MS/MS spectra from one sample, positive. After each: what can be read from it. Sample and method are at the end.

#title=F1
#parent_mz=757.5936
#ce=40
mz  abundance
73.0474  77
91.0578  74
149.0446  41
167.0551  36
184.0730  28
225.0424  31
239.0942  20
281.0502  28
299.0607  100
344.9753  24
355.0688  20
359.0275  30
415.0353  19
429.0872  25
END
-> Unassigned. Retention time: 804 s.

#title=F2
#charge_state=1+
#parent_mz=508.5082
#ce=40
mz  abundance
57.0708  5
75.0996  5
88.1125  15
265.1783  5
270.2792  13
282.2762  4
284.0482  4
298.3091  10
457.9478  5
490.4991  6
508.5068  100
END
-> Best ion formula, uncertain: C33H66NO2+. Retention time: 804 s.
Peak assignments: 57.0708 C4H9+; 88.1125 C5H14N+; 270.2792 C17H36NO+; 490.4991 C33H64NO+ loss of H2O; 508.5068 C33H66NO2+ precursor

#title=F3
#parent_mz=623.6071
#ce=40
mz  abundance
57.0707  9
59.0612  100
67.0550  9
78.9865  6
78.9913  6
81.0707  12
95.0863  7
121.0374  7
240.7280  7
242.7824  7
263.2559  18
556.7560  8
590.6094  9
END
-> Low-mass fragments fit 95.0863 C7H11+, 81.0707 C6H9+, 67.0550 C5H7+, 59.0612 C2H7N2+, 57.0707 C4H9+. Formula candidates: C39H79N2O3+ 0.33. Retention time: 822 s.

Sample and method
Species: Mus musculus
Mass spectrometer: Thermo Q Exactive Plus Orbitrap
Study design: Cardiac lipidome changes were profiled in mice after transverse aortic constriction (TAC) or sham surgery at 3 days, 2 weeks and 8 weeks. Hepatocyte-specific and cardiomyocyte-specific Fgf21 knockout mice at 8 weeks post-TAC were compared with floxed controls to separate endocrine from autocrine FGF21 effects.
This injection: genotype: Fgf21 floxed control (wild type); treatment: transverse aortic constriction; method: positive ion mode, reversed phase C18; material: heart; time: 2 weeks post-surgery
Data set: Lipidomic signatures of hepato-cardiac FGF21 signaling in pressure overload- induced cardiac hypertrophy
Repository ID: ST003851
